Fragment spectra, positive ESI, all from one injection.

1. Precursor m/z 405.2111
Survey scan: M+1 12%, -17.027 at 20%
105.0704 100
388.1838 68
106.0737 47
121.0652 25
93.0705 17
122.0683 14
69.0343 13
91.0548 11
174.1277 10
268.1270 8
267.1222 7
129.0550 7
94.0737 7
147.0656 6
C22H30NO6+; most likely C22H26O6 as [M+NH4]+. No structure assigned. What was isolated is the M+1 isotope of that ion. Retention 184 s.

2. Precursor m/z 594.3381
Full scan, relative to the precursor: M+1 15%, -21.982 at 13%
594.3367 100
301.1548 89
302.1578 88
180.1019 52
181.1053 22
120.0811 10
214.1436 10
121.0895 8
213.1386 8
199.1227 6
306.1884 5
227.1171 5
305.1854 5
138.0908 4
The ion is C33H45N4O6+. Likely class: Tetrapyrroles and derivatives. What was isolated is the M+1 isotope of that ion. Retention 186 s.

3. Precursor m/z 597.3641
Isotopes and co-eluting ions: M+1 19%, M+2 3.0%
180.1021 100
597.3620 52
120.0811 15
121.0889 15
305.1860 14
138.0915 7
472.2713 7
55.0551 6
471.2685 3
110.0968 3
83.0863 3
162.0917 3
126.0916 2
Fragments with one fitting formula: 120.0811 C8H10N+, 55.0551 C4H7+. Often a marker: 120.0811 (phenylalanine immonium); isomers are possible. Retention 199 s.

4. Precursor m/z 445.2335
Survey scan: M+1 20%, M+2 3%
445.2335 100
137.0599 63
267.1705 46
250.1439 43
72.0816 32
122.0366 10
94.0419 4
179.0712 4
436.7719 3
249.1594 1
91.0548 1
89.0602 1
Tentatively JBIR-94, COc1cc(CCC(=O)NCCCCNC(=O)CCc2ccc(O)c(OC)c2)ccc1O (C24H32N2O6, [M+H]+). Likely class: Phenols. Retention 199 s.
Chance of each structure for C24H32N2O6 [M+H]+: 0.69 JBIR-94, COc1cc(CCC(=O)NCCCCNC(=O)CCc2ccc(O)c(OC)c2)ccc1O | 0.31 not listed
Fragment ions: 445.2335 precursor | 267.1705 C14H23N2O3+ | 250.1439 C14H20NO3+ | 179.0712 C10H11O3+ | 137.0599 C8H9O2+ | 122.0366 C7H6O2+• | 72.0816 C4H10N+

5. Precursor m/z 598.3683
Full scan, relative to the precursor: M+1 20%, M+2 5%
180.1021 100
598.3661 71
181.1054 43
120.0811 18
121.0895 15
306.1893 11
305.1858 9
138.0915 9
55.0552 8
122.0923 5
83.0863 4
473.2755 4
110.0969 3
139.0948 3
Fragments with one fitting formula: 120.0811 C8H10N+, 55.0552 C4H7+. Often a marker: 120.0811 (phenylalanine immonium); isomers are possible. Retention 209 s.

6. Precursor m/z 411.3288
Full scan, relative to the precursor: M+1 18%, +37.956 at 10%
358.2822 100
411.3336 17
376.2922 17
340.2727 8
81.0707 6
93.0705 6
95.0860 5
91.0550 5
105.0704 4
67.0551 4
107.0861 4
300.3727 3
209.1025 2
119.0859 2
Tentative composition C24H44NO4+. What was isolated is the M+1 isotope of that ion. Retention 211 s.

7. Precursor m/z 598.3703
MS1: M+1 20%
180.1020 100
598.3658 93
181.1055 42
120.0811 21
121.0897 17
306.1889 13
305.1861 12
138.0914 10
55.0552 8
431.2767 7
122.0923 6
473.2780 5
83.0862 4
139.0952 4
Fragments with one fitting formula: 120.0811 C8H10N+, 55.0552 C4H7+. Often a marker: 120.0811 (phenylalanine immonium); isomers are possible. Candidate ion formulas, none certain: C30H52N3O9+ (score 0.30, explains 91%). Retention 213 s.

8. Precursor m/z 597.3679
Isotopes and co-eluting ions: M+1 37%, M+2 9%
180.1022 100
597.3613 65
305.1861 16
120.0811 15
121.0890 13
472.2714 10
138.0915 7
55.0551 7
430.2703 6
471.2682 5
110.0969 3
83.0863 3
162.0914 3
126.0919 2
Fragments with one fitting formula: 120.0811 C8H10N+, 55.0551 C4H7+. Retention 215 s.

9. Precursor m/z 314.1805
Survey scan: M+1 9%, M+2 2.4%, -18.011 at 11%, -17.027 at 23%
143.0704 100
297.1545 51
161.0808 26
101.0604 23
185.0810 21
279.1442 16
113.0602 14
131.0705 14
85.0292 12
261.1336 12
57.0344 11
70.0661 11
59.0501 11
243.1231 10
C12H28NO8+; most likely C12H24O8 as [M+NH4]+. No structure assigned. This scan alone may not settle the call. Retention 282 s.
Fragment ions: 297.1545 C12H25O8+ | 279.1442 C12H23O7+ | 261.1336 C12H21O6+ | 243.1231 C12H19O5+ | 185.0810 C9H13O4+ | 161.0808 C7H13O4+ | 143.0704 C7H11O3+ | 131.0705 C6H11O3+ | 113.0602 C6H9O2+ | 101.0604 C5H9O2+ | 85.0292 C4H5O2+ | 59.0501 C3H7O+ | 57.0344 C3H5O+

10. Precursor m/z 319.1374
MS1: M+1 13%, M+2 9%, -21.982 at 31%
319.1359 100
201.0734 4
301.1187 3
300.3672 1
Tentative composition C12H24NaO8+. Retention 317 s.

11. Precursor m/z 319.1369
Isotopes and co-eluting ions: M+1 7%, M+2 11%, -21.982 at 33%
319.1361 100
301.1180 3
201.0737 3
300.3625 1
Tentative composition C12H24NaO8+. Retention 319 s.

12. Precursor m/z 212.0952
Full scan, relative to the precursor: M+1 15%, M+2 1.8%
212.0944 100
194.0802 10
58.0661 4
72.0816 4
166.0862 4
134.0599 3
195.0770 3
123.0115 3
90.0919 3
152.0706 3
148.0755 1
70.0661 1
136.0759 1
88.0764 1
Tentative composition C7H18NO4S+. This spectrum alone may not be enough to confirm it. Retention 328 s.

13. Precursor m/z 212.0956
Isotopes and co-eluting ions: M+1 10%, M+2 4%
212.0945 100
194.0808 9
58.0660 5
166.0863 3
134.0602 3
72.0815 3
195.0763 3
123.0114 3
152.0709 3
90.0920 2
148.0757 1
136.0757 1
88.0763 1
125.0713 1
Tentative composition C7H18NO4S+. This spectrum alone may not be enough to confirm it. Retention 330 s.

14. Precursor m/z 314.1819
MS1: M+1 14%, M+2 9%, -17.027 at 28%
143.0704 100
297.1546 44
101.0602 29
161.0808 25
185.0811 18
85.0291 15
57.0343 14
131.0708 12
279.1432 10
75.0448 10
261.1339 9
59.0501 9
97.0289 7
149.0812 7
Tentative composition C12H28NO8+. Another ion of the same compound would help confirm this. Retention 330 s.
Fragment ions: 297.1546 C12H25O8+ | 279.1432 C12H23O7+ | 261.1339 C12H21O6+ | 185.0811 C9H13O4+ | 161.0808 C7H13O4+ | 149.0812 C6H13O4+ | 143.0704 C7H11O3+ | 131.0708 C6H11O3+ | 101.0602 C5H9O2+ | 97.0289 C5H5O2+ | 85.0291 C4H5O2+ | 75.0448 C3H7O2+ | 59.0501 C3H7O+ | 57.0343 C3H5O+

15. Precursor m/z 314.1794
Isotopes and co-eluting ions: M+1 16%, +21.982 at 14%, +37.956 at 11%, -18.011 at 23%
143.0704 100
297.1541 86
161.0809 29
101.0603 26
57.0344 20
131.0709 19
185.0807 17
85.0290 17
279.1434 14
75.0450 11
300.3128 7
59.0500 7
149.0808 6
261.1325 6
Losses from the precursor: NH3 to 297.1541, H2O + NH3 to 279.1434. Candidate ion formulas, none certain: C12H28NO8+ (score 0.66, explains 88%). The first would be C12H24O8 as [M+NH4]+. Under C12H28NO8+: main product ions: 297.1541 C12H25O8+, 279.1434 C12H23O7+, 261.1325 C12H21O6+, 185.0807 C9H13O4+, 161.0809 C7H13O4+, 149.0808 C6H13O4+, 143.0704 C7H11O3+, 131.0709 C6H11O3+, 101.0603 C5H9O2+, 85.0290 C4H5O2+, 75.0450 C3H7O2+, 59.0500 C3H7O+, 57.0344 C3H5O+. Retention 336 s.

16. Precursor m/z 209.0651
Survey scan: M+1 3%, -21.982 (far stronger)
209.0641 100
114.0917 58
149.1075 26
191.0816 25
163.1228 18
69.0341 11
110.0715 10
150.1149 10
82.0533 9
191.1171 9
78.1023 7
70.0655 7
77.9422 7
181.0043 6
Fragments with one fitting formula: 69.0341 C4H5O+. Retention 361 s.

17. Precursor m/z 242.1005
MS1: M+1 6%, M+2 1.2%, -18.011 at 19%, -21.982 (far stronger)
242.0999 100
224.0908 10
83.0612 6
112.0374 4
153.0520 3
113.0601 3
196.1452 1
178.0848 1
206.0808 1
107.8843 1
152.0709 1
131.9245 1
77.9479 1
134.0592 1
[M+Na]+ of C9H17NO5; a weak lead is pantothenic acid, CC(C)(CO)C(O)C(=O)NCCC(=O)O or something close to it. Retention 370 s.
Chance of each structure for C9H17NO5 [M+Na]+: 0.34 pantothenic acid, CC(C)(CO)C(O)C(=O)NCCC(=O)O | 0.66 not listed
Fragment ions: 242.0999 precursor | 224.0908 C9H15NNaO4+ | 178.0848 C8H13NNaO2+ | 153.0520 C6H10NaO3+ | 152.0709 C8H10NO2+ | 113.0601 C6H9O2+ | 112.0374 C3H7NNaO2+

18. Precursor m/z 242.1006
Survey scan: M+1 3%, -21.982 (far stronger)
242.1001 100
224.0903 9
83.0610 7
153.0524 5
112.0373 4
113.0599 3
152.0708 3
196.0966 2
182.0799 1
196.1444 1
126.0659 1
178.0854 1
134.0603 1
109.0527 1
[M+Na]+ of C9H17NO5; a weak lead is pantothenic acid, CC(C)(CO)C(O)C(=O)NCCC(=O)O or something close to it. Retention 378 s.
Chance of each structure for C9H17NO5 [M+Na]+: 0.34 pantothenic acid, CC(C)(CO)C(O)C(=O)NCCC(=O)O | 0.66 not listed
Fragment ions: 242.1001 precursor | 224.0903 C9H15NNaO4+ | 182.0799 C7H13NNaO3+ | 153.0524 C6H10NaO3+ | 152.0708 C8H10NO2+ | 134.0603 C8H8NO+ | 113.0599 C6H9O2+ | 112.0373 C3H7NNaO2+

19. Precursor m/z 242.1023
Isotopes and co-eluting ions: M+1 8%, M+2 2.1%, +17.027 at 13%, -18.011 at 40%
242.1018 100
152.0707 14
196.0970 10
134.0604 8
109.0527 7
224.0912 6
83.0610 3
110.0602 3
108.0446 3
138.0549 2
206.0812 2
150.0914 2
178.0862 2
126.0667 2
Losses from the precursor: H2O to 224.0912, 2 H2O to 206.0812, CH2O2 to 196.0970, C5H8O4 to 110.0602. Fragments with one fitting formula: 83.0610 C4H7N2+. Retention 395 s.

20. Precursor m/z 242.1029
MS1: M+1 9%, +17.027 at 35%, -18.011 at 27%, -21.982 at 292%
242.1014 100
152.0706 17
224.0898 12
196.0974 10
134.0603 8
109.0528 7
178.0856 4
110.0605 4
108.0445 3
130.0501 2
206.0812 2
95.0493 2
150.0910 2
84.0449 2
Losses from the precursor: 2 H2O to 206.0812, CH2O2 to 196.0974, C5H8O4 to 110.0605. Fragments with one fitting formula: 130.0501 C5H8NO3+, 110.0605 C6H8NO+, 84.0449 C4H6NO+. Retention 403 s.

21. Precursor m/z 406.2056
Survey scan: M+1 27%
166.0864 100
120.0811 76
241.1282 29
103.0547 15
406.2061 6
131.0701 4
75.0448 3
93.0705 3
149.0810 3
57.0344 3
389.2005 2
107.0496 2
Fragments with one fitting formula: 120.0811 C8H10N+, 103.0547 C8H7+. Often a marker: 120.0811 (phenylalanine immonium); isomers are possible. Candidate ion formulas, none certain: C18H32NO9+ (score 0.36, explains 96%). Retention 424 s.

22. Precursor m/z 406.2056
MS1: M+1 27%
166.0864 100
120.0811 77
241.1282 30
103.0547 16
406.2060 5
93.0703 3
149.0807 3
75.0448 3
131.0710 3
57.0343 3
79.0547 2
Fragments with one fitting formula: 120.0811 C8H10N+, 103.0547 C8H7+. Often a marker: 120.0811 (phenylalanine immonium); isomers are possible. Candidate ion formulas, none certain: C18H32NO9+ (score 0.36, explains 97%). Retention 424 s.

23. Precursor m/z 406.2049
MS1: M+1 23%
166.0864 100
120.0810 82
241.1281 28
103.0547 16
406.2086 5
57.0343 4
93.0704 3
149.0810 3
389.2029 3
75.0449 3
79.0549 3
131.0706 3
Fragments with one fitting formula: 120.0810 C8H10N+, 103.0547 C8H7+. Often a marker: 120.0810 (phenylalanine immonium); isomers are possible. Retention 427 s.

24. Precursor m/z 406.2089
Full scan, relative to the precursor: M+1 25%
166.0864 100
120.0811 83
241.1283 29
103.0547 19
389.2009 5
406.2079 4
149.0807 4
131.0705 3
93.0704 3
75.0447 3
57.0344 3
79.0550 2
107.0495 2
Fragments with one fitting formula: 120.0811 C8H10N+, 103.0547 C8H7+. Often a marker: 120.0811 (phenylalanine immonium); isomers are possible. Candidate ion formulas, none certain: C18H32NO9+ (score 0.43, explains 95%). Retention 428 s.

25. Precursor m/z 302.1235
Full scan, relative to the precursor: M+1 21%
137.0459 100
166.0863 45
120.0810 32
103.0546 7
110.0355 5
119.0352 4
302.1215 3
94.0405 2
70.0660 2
Fragments with one fitting formula: 120.0810 C8H10N+, 103.0546 C8H7+. Often a marker: 120.0810 (phenylalanine immonium); isomers are possible. Retention 429 s.

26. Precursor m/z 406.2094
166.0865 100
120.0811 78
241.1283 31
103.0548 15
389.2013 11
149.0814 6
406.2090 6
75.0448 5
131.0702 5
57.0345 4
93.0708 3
Fragments with one fitting formula: 120.0811 C8H10N+, 103.0548 C8H7+. Often a marker: 120.0811 (phenylalanine immonium); isomers are possible. Candidate ion formulas, none certain: C18H32NO9+ (score 0.24, explains 92%). The spectrum may be mixed. Retention 432 s.

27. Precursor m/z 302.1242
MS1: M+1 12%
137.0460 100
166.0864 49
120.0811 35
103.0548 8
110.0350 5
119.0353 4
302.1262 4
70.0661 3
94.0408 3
Fragments with one fitting formula: 120.0811 C8H10N+, 103.0548 C8H7+. Often a marker: 120.0811 (phenylalanine immonium); isomers are possible. Candidate ion formulas, none certain: C14H24NO2S2+ (score 0.22, explains 82%). Retention 432 s.

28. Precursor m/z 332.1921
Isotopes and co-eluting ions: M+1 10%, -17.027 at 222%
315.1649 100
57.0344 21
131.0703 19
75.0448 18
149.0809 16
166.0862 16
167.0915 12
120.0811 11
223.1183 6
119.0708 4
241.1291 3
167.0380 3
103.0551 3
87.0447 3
C12H30NO9+; most likely C12H26O9 as [M+NH4]+. No structure assigned. Likely class: Glycerolipids. Another ion of the same compound would help confirm this. Retention 435 s.
Fragment ions: 315.1649 C12H27O9+ | 223.1183 C9H19O6+ | 167.0915 C6H15O5+ | 166.0862 C9H12NO2+ | 149.0809 C6H13O4+ | 131.0703 C6H11O3+ | 75.0448 C3H7O2+ | 57.0344 C3H5O+

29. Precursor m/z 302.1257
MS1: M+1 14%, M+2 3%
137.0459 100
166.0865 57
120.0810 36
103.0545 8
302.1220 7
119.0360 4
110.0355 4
Fragments with one fitting formula: 120.0810 C8H10N+, 103.0545 C8H7+. Often a marker: 120.0810 (phenylalanine immonium); isomers are possible. Retention 435 s.

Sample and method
Source: Homo sapiens
Mass spectrometer: Thermo Q Exactive HF hybrid Orbitrap
Preparation in this study: Stool polar metabolite extraction at 10 mg/mL; HILIC (SeQuant ZIC-pHILIC) LC-MS/MS on Thermo Q Exactive HF with data-dependent acquisition.
Material: feces
Clinical group: not peanut allergic (tolerant)
This injection: allergic infant: Tolerant 8 yrs; chromatography: HILIC; SeQuant ZIC-pHILIC (150 x 2.1 mm,5um)
Study: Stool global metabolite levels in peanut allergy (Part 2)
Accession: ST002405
